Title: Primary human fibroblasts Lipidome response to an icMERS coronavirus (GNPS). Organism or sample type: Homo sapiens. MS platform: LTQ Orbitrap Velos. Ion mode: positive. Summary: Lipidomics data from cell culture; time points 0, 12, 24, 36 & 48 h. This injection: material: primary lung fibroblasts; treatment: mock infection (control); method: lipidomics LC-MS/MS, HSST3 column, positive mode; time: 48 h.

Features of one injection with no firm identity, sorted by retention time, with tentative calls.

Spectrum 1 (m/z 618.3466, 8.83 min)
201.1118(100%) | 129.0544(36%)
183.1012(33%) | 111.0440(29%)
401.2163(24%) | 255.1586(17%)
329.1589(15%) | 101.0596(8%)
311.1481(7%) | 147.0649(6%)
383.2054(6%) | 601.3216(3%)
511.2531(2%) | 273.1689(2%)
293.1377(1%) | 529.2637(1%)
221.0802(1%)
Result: Peaks explained: 201.1118 C10H17O4+, 129.0544 C6H9O3+. Likely (AA-BD)3 cyclic, O=C1CCCCC(=O)OCCCCOC(=O)CCCCC(=O)OCCCCOC(=O)CCCCC(=O)OCCCCO1 (C30H48O12, [M+NH4]+). Likely class: Carboxylic acids and derivatives.
Possible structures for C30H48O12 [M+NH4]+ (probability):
(AA-BD)3 cyclic, O=C1CCCCC(=O)OCCCCOC(=O)CCCCC(=O)OCCCCOC(=O)CCCCC(=O)OCCCCO1, p=0.82
none of these, p=0.18

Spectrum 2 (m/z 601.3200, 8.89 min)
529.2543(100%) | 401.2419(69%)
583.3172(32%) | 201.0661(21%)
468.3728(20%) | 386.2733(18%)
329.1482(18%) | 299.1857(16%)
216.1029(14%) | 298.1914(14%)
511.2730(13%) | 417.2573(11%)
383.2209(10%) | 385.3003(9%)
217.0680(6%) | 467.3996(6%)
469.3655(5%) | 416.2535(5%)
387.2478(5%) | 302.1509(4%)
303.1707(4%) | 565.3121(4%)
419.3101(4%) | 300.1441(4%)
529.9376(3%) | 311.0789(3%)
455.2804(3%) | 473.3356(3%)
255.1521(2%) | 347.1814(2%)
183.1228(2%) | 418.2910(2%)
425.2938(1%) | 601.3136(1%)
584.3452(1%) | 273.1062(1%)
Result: The ion is C30H49O12+. This scan alone may not settle the call. Much of the strong signal is not assigned to this ion.

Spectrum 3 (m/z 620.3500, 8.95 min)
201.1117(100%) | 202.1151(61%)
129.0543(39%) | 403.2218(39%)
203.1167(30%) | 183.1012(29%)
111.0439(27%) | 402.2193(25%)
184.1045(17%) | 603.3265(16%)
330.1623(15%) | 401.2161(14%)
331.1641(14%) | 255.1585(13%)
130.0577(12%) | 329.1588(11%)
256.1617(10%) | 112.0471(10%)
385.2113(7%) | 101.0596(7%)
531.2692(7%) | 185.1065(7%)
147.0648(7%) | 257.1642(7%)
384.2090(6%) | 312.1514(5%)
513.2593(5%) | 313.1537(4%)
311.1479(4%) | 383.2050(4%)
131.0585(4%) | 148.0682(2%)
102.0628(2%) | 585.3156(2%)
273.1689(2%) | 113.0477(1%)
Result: Losses from the precursor: NH3 to 603.3265. By mass alone: 111.0439 C6H7O2+, 101.0596 C5H9O2+.

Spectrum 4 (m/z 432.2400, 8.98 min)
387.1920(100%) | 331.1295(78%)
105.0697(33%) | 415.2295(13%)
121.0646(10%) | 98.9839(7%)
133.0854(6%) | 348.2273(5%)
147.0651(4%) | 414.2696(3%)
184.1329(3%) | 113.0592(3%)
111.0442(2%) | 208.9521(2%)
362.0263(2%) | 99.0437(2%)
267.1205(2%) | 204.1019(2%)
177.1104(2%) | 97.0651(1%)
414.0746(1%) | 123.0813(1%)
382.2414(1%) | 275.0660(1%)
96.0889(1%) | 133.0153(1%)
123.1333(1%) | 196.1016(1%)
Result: By mass alone: 121.0646 C8H9O+, 105.0697 C8H9+.

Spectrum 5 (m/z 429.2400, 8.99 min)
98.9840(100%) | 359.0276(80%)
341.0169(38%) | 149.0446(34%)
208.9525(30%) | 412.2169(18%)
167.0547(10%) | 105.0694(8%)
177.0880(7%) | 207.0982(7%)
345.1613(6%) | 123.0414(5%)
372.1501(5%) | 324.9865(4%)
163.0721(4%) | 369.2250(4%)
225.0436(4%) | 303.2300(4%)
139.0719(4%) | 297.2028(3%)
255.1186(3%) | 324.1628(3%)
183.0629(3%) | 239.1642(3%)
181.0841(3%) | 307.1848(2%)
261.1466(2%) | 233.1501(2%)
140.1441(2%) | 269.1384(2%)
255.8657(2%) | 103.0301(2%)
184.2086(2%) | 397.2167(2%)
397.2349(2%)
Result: Reads as siloxane background ion.

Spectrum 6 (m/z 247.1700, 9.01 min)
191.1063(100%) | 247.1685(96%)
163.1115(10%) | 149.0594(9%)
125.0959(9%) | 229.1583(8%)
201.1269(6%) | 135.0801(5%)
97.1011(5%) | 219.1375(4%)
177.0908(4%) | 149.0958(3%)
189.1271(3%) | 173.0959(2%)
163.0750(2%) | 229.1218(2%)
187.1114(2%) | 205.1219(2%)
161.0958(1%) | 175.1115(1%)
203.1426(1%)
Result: Likely formula C16H22O2 ([M+H]+, ion C16H23O2+).

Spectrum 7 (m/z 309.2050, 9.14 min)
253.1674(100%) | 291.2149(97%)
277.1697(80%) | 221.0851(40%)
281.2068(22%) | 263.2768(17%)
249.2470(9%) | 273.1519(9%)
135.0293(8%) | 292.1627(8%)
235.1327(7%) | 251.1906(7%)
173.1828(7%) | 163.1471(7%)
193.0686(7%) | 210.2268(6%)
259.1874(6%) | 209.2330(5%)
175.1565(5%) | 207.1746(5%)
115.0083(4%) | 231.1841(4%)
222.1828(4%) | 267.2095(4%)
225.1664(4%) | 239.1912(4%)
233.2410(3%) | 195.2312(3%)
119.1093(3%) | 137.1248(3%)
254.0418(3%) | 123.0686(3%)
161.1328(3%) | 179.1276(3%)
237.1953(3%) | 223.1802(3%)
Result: The ion is C18H29O4+. This scan alone may not settle the call. Much of the strong signal is not assigned to this ion.

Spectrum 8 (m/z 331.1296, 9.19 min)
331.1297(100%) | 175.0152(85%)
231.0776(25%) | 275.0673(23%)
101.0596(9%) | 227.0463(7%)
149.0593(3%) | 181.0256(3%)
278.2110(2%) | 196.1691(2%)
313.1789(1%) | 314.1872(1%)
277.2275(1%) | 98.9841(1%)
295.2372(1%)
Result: Assigned ions: 275.0673 C11H16O6P+, 231.0776 C10H16O4P+, 227.0463 C10H12O4P+, 175.0152 C6H8O4P+, 149.0593 C9H9O2+, 101.0596 C5H9O2+. Tentative composition C15H24O6P+.
Possible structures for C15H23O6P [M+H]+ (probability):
CCCCOP(=O)(OCC1(CO)COC1)Oc1ccccc1 (in silico), p=0.15
none of these, p=0.85

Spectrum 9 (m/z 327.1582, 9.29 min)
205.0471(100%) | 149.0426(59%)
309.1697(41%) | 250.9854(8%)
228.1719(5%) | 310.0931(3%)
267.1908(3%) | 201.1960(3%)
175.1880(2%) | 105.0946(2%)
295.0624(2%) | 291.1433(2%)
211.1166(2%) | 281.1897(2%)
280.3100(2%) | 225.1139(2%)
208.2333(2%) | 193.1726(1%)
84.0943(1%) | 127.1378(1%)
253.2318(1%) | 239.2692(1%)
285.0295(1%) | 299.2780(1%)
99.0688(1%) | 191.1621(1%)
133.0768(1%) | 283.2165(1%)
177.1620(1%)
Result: The ion is C20H23O4+. This scan alone may not settle the call. Much of the strong signal is not assigned to this ion.

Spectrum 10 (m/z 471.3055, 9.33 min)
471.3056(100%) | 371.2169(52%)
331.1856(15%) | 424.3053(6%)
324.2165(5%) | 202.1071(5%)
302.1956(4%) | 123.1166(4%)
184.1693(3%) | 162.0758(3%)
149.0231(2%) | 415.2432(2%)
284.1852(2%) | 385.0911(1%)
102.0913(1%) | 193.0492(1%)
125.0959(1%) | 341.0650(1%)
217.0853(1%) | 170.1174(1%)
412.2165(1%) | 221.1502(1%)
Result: Tentative composition C24H43N2O7+. This scan alone may not settle the call.

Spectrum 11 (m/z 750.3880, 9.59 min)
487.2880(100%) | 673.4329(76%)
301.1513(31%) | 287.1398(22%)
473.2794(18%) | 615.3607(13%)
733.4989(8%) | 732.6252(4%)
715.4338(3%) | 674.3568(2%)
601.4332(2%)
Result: The ion is C35H60NO16+. This scan alone may not settle the call.

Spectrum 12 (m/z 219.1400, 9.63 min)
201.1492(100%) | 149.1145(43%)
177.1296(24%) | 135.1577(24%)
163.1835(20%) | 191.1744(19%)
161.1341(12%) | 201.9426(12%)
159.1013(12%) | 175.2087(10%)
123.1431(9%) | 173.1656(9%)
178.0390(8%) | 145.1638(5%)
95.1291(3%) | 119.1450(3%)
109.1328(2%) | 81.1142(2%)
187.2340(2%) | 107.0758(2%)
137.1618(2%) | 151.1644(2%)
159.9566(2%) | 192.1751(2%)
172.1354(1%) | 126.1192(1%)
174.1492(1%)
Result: Losses from the precursor: C2H2O to 177.1296.

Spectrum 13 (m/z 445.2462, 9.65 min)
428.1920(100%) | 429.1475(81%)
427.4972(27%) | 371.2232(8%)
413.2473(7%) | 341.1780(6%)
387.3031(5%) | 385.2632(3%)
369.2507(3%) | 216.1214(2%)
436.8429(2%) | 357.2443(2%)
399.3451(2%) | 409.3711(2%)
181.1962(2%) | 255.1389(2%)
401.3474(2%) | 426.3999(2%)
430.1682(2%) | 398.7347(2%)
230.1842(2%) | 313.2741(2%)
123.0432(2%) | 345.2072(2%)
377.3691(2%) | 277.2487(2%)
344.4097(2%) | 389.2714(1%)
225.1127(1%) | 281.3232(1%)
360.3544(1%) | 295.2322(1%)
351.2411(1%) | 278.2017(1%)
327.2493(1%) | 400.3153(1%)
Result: Reads as siloxane background ion. This scan alone may not settle the call.

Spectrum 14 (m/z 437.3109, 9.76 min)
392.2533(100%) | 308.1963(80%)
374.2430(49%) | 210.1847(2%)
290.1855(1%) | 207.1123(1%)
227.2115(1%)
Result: Main product ions: 392.2533 C21H34N3O4+, 374.2430 C21H32N3O3+, 308.1963 C16H26N3O3+. Tentative composition C23H41N4O4+.

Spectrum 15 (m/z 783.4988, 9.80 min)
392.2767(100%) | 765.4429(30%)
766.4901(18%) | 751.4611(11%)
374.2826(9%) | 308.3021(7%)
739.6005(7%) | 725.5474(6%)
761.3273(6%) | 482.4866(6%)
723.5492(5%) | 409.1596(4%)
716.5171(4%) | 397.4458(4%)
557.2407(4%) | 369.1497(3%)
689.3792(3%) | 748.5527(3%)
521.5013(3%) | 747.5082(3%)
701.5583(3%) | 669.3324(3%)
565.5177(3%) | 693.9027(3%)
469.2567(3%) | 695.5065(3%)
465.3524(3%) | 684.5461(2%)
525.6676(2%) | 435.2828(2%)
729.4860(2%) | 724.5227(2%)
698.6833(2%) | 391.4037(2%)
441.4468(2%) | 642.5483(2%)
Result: Tentative composition C42H67N6O8+. Another ion of the same compound would help confirm this.

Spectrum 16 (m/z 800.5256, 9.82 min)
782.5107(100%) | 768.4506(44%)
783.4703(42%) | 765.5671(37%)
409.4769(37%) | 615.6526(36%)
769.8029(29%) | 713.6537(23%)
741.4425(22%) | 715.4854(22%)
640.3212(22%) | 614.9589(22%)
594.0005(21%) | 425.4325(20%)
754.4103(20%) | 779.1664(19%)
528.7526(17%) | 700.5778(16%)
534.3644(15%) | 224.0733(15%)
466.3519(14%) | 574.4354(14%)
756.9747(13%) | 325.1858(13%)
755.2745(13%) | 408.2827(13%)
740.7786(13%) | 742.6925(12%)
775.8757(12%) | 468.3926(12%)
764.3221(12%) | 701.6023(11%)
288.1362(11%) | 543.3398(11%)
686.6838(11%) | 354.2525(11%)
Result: Tentative composition C42H70N7O8+. Another ion of the same compound would help confirm this. Much of the strong signal is not assigned to this ion.
